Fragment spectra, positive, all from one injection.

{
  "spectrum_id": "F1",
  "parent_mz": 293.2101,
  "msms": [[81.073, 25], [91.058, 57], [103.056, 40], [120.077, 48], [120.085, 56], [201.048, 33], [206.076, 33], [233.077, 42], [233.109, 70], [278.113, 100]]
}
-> Best ion formula, uncertain: C18H29O3+. Much of the strong signal is not assigned to this ion. RT 14.5 min.

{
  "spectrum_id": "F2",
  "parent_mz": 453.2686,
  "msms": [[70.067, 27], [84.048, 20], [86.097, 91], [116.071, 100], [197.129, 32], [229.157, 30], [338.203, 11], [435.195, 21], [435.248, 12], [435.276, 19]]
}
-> C22H37N4O6+; most likely C22H36N4O6 as [M+H]+. No structure assigned. Confidence 0.78. RT 14.4 min.
Annotated peaks: m/z 229.157 C14H19N3+•; m/z 197.129 C10H17N2O2+; m/z 116.071 C5H10NO2+; m/z 86.097 C5H12N+

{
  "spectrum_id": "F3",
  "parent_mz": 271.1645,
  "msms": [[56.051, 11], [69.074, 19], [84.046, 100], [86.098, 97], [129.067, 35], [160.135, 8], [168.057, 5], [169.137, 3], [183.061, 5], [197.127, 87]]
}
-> Best ion formula, uncertain: C13H23N2O4+. A better scan would help confirm this. Much of the strong signal is not assigned to this ion. RT 14.5 min.

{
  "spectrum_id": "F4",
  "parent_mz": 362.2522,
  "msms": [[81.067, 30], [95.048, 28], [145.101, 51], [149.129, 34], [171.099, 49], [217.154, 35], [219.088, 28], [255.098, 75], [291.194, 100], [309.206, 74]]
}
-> Best ion formula, uncertain: C18H36NO6+. A better scan would help confirm this. RT 14.6 min.

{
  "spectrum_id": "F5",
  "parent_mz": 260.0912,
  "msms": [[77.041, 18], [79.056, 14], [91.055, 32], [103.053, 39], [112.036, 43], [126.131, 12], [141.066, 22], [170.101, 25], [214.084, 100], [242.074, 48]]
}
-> The ion is C14H14NO4+. A better scan would help confirm this. Much of the strong signal is not assigned to this ion. RT 14.5 min.

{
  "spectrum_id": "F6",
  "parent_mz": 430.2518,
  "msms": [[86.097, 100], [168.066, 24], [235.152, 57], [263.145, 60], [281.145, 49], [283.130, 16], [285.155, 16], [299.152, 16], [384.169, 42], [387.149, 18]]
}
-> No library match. No confident formula. Low-mass fragments fit 168.066 C8H10NO3+, 86.097 C5H12N+. Possible markers: 86.097 (leucine or isoleucine immonium). RT 14.5 min.

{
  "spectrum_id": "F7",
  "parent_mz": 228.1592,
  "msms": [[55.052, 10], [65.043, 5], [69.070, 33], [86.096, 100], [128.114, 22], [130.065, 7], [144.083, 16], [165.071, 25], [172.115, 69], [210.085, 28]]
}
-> Best ion formula, uncertain: C12H22NO3+. RT 14.3 min.

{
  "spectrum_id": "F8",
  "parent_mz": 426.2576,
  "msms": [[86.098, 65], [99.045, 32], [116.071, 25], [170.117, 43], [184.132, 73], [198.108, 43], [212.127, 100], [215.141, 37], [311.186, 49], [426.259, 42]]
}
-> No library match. No confident formula. Low-mass fragments fit 116.071 C5H10NO2+, 99.045 C5H7O2+. RT 14.4 min.

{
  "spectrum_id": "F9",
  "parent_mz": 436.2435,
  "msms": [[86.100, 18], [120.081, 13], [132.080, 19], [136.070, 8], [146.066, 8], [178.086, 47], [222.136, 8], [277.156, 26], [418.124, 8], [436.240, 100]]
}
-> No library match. No confident formula. Low-mass fragments fit 132.080 C9H10N+, 120.081 C8H10N+. Possible markers: 120.081 (phenylalanine immonium). RT 14.3 min.

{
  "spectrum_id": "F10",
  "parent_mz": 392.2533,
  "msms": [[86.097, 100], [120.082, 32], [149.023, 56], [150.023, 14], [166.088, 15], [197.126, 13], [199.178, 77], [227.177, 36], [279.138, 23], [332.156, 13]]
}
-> [M+H]+ of C21H33N3O4; a weak lead is Phe-Leu-Ile, CCC(C)C(NC(=O)C(CC(C)C)NC(=O)C(N)Cc1ccccc1)C(=O)O or something close to it. A better scan would help confirm this. Confidence 0.51. RT 14.5 min.
Annotated peaks: m/z 227.177 C12H23N2O2+; m/z 149.023 C8H5O3+; m/z 86.097 C5H12N+

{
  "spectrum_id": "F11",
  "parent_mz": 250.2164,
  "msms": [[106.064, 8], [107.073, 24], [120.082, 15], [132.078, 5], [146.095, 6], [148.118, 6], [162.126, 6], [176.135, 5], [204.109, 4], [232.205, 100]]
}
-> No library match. Tentative formulas, best first: C16H28NO+ (39% of fragment height). If right, neutral C16H27NO, [M+H]+. RT 14.4 min.

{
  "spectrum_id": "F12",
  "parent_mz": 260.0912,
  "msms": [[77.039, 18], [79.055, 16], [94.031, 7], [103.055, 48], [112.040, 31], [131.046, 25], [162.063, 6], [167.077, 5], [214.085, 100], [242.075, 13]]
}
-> C14H14NO4+; most likely C14H13NO4 as [M+H]+. No structure assigned. Confidence 0.89. RT 14.6 min.
Annotated peaks: m/z 214.085 C13H12NO2+ (CH2O2 lost); m/z 112.040 C5H6NO2+; m/z 103.055 C8H7+; m/z 79.055 C6H7+; m/z 77.039 C6H5+

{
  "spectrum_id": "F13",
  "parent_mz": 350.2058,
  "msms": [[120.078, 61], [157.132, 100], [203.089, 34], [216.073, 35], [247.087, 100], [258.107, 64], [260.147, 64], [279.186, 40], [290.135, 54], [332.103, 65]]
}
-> Best ion formula, uncertain: C18H28N3O4+. A better scan would help confirm this. RT 14.4 min.

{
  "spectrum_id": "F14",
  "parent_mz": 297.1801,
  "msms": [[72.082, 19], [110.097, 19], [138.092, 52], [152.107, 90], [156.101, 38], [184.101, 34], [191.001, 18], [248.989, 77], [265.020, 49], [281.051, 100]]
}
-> Best ion formula, uncertain: C15H25N2O4+. RT 14.4 min.

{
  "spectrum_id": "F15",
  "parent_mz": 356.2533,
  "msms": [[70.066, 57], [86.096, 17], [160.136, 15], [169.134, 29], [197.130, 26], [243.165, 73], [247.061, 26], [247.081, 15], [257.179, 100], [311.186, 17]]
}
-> C18H34N3O4+; most likely C18H33N3O4 as [M+H]+. No structure assigned. A better scan would help confirm this. Confidence 0.89. RT 14.5 min.
Annotated peaks: m/z 257.179 C17H23NO+•; m/z 169.134 C9H17N2O+; m/z 86.096 C5H12N+; m/z 70.066 C4H8N+

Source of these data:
Source given for the study: vinegar
MS platform: Agilent 5977B,  TripleTOF5600
Run details: material: commercial vinegar
Project: Comprehensive Metabolomic Comparison of Five Cereal Vinegars Using Non-Targeted and Chemical Isotope Labeling LC-MS Analysis
MassIVE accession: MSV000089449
